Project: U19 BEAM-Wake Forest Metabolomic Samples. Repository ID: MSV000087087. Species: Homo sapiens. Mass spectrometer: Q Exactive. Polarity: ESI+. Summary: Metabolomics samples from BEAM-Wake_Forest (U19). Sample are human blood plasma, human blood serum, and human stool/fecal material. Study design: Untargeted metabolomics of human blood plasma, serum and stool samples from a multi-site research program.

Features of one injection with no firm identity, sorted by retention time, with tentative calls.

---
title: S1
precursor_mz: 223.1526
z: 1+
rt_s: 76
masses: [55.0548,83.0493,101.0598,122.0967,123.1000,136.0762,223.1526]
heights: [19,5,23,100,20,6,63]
The ion is C13H20NO2+. The selected precursor is its M+1 isotope peak.

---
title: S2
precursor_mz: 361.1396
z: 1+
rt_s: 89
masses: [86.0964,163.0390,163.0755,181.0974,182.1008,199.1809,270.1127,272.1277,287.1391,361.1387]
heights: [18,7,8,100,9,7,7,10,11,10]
Ion C18H21N2O6+, likely [M+H]+ of C18H20N2O6; structure open.
Fragment ions: m/z 361.1387 C18H21N2O6+ precursor; m/z 287.1391 C16H19N2O3+ loss of C2H2O3; m/z 272.1277 C16H18NO3+ loss of C2H3NO3; m/z 270.1127 C16H16NO3+ loss of C2H5NO3; m/z 181.0974 C9H13N2O2+ loss of C9H8O4; m/z 163.0755 C10H11O2+ loss of C8H10N2O4; m/z 163.0390 C9H7O3+ loss of C9H14N2O3; m/z 86.0964 C5H12N+

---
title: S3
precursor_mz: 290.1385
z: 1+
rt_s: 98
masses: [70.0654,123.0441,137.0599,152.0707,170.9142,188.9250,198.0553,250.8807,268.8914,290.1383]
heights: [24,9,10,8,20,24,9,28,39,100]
Tentative composition C16H20NO4+.
Structure candidates for C16H16O4 [M+NH4]+, most likely first: Vestitol, COc1ccc(C2COc3cc(O)ccc3C2)c(O)c1, p=0.10; something else, p=0.90
Fragment ions: m/z 290.1383 C16H20NO4+ precursor; m/z 152.0707 C8H10NO2+ loss of C8H10O2; m/z 137.0599 C8H9O2+ loss of C8H11NO2; m/z 123.0441 C7H7O2+ loss of C9H13NO2; m/z 70.0654 C4H8N+

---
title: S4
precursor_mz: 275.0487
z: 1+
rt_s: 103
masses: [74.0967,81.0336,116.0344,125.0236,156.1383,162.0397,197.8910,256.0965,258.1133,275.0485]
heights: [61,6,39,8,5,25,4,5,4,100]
Tentative composition C13H11N2O3S+. This scan alone may not settle the call.

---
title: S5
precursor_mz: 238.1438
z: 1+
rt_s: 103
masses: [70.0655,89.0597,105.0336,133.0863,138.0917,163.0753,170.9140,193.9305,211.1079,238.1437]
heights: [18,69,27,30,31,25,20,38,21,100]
Tentative composition C13H20NO3+.
Fragment ions: m/z 238.1437 C13H20NO3+ precursor; m/z 163.0753 C10H11O2+ loss of C3H9NO; m/z 138.0917 C8H12NO+ loss of C5H8O2; m/z 105.0336 C7H5O+ loss of C6H15NO2; m/z 70.0655 C4H8N+ loss of C9H12O3

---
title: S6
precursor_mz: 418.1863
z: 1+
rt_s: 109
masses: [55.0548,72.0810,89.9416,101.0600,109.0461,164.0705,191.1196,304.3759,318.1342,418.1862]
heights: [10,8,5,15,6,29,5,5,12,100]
Small ions: 101.0600 C5H9O2+, 72.0810 C4H10N+, 55.0548 C4H7+.

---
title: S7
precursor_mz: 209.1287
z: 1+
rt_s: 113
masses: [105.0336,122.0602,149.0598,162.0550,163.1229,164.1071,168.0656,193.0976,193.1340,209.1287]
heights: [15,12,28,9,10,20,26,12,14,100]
Tentative composition C11H17N2O2+.
Fragment ions: m/z 209.1287 C11H17N2O2+ precursor; m/z 193.0976 C10H13N2O2+ loss of CH4; m/z 164.1071 C10H14NO+ loss of CH3NO; m/z 163.1229 C10H15N2+ loss of CH2O2; m/z 149.0598 C9H9O2+ loss of C2H8N2; m/z 122.0602 C7H8NO+ loss of C4H9NO; m/z 105.0336 C7H5O+ loss of C4H12N2O

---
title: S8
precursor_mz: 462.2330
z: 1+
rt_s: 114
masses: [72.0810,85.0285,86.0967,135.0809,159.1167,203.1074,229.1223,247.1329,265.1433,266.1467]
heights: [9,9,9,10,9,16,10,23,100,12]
Ion C21H36NO10+, likely [M+NH4]+ of C21H32O10; structure open. Class: Prenol lipids.
Structure candidates for C21H32O10 [M+NH4]+, most likely first: dihydrophaseic acid 4-O-glucoside, CC(C=CC1(O)C2(C)COC1(C)CC(OC1OC(CO)C(O)C(O)C1O)C2)=CC(=O)O, p=0.41; CC1C2(OC3OC(CO)C(O)C(O)C3O)CC34CC(=O)OC3(CC(O)C4C)C1(C)CO2, p=0.11; something else, p=0.48
Fragment ions: m/z 265.1433 C15H21O4+ loss of C6H15NO6; m/z 247.1329 C15H19O3+; m/z 229.1223 C15H17O2+; m/z 203.1074 C13H15O2+; m/z 159.1167 C12H15+; m/z 135.0809 C9H11O+; m/z 85.0285 C4H5O2+
